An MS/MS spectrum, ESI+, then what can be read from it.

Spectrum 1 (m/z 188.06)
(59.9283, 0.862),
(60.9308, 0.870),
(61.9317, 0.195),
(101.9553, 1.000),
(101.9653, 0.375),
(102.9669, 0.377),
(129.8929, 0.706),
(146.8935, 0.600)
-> Reads as inorganic or metal-containing ion. (p = 0.80). Eluted at 15.0 min.

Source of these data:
Source: Mus musculus
MS platform: ABI Sciex 5600 TripleTOF
Material: serum
Genotype: wild type
Treatment: untreated control
This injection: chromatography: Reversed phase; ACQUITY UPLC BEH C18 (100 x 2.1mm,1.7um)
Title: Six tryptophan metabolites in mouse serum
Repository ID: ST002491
